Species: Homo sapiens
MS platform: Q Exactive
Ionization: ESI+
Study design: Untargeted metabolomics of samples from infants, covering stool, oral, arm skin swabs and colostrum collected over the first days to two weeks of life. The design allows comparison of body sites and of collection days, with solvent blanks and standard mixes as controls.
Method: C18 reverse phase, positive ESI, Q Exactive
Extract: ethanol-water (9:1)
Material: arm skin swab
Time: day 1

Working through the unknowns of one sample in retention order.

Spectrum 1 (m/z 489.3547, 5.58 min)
Mz 233.1149 Int 100 [C12H18NaO3+]
Mz 234.1176 Int 10
Mz 305.1291 Int 13
Mz 361.1930 Int 28
Mz 417.2560 Int 16
Mz 473.3188 Int 8
Mz 489.3517 Int 28 [C28H50NaO5+ precursor]
Call: Likely formula C28H50O5 ([M+Na]+, ion C28H50NaO5+).

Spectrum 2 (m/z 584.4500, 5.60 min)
Mz 57.0703 Int 27 [C4H9+]
Mz 71.0859 Int 23 [C5H11+]
Mz 81.0700 Int 26 [C6H9+]
Mz 89.0598 Int 27
Mz 95.0855 Int 25 [C7H11+]
Mz 99.0440 Int 35 [C5H7O2+]
Mz 149.0965 Int 59 [C10H13O+]
Mz 165.0910 Int 26 [C10H13O2+]
Mz 167.1069 Int 43 [C10H15O2+]
Mz 183.1015 Int 58 [C10H15O3+]
Mz 195.1013 Int 35 [C11H15O3+]
Mz 229.1073 Int 33 [C11H17O5+]
Mz 275.1635 Int 39 [C17H23O3+]
Mz 293.1740 Int 100 [C17H25O4+]
Call: Best ion formula, uncertain: C33H62NO7+.

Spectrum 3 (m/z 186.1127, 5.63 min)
Mz 60.0449 Int 4 [C2H6NO+]
Mz 87.0441 Int 25 [C4H7O2+ loss of C5H9NO]
Mz 88.0218 Int 5
Mz 101.0598 Int 100 [C5H9O2+ loss of C4H7NO]
Mz 102.0631 Int 6
Mz 114.9562 Int 6
Mz 116.9720 Int 6
Mz 117.9797 Int 9
Mz 119.9753 Int 5
Mz 126.0913 Int 5 [C7H12NO+ loss of C2H4O2]
Mz 186.1127 Int 25 [C9H16NO3+ precursor]
Call: Best ion formula, uncertain: C9H16NO3+.

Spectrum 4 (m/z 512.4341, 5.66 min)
Mz 81.0702 Int 55 [C6H9+]
Mz 97.0650 Int 20 [C6H9O+]
Mz 99.0441 Int 100 [C5H7O2+]
Mz 133.1009 Int 29 [C10H13+]
Mz 135.1165 Int 20 [C10H15+]
Mz 139.0753 Int 31 [C8H11O2+]
Mz 145.1011 Int 21 [C11H13+]
Mz 163.1119 Int 31 [C11H15O+]
Mz 167.1068 Int 32 [C10H15O2+]
Mz 175.1116 Int 60 [C12H15O+]
Mz 181.1222 Int 38 [C11H17O2+]
Mz 193.1222 Int 60 [C12H17O2+]
Mz 209.1169 Int 40 [C12H17O3+]
Mz 221.1539 Int 20 [C14H21O2+]
Call: Best ion formula, uncertain: C30H58NO5+. A better scan would help confirm this.

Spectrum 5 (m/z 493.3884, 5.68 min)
Mz 57.0704 Int 13 [C4H9+]
Mz 71.0859 Int 12 [C5H11+]
Mz 81.0701 Int 27 [C6H9+]
Mz 89.0597 Int 13
Mz 107.0855 Int 16 [C8H11+]
Mz 109.1013 Int 20 [C8H13+]
Mz 121.1012 Int 15 [C9H13+]
Mz 125.0599 Int 22 [C7H9O2+]
Mz 149.0962 Int 42 [C10H13O+]
Mz 163.1118 Int 19 [C11H15O+]
Mz 191.1067 Int 28 [C12H15O2+]
Mz 209.1173 Int 100 [C12H17O3+]
Mz 210.1206 Int 18
Mz 493.3903 Int 35 [C30H53O5+ precursor]
Call: Best ion formula, uncertain: C30H53O5+. Another ion of the same compound would help confirm this.

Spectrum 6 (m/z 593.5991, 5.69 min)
Mz 309.3260 Int 35 [C20H41N2+]
Mz 310.3091 Int 100 [C20H40NO+]
Mz 311.3136 Int 18
Mz 327.3366 Int 19 [C20H43N2O+]
Call: [M+H]+ of C38H76N2O2; probably CCCCCCCCCCCCCCCCCC(=O)NCCNC(=O)CCCCCCCCCCCCCCCCC or a near isomer. Class: Fatty Acyls.
Possible structures for C38H76N2O2 [M+H]+ (probability): CCCCCCCCCCCCCCCCCC(=O)NCCNC(=O)CCCCCCCCCCCCCCCCC 0.74; not listed 0.26

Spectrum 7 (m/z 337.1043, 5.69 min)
Mz 57.0704 Int 3 [C4H9+]
Mz 67.0546 Int 2 [C5H7+]
Mz 69.0702 Int 3 [C5H9+]
Mz 71.0859 Int 3 [C5H11+]
Mz 73.0289 Int 3 [C3H5O2+]
Mz 85.0285 Int 3 [C4H5O2+]
Mz 85.1013 Int 3 [C6H13+]
Mz 89.0597 Int 3
Mz 95.0853 Int 2 [C7H11+]
Mz 109.1015 Int 2 [C8H13+]
Mz 113.0598 Int 2 [C6H9O2+]
Mz 151.0967 Int 3
Mz 184.8878 Int 2
Mz 337.1045 Int 100 [C18H18NaO5+ precursor]
Call: Best ion formula, uncertain: C18H18NaO5+. A better scan would help confirm this.

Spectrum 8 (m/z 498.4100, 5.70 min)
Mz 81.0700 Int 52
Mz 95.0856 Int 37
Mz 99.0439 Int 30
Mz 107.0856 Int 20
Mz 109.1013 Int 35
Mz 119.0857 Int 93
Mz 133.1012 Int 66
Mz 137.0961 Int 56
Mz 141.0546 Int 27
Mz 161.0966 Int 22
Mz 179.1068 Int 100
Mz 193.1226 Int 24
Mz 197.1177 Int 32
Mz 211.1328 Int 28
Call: Fragments with one fitting formula: 133.1012 C10H13+, 119.0857 C9H11+, 109.1013 C8H13+, 107.0856 C8H11+, 95.0856 C7H11+, 81.0700 C6H9+. Formula: undetermined. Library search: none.
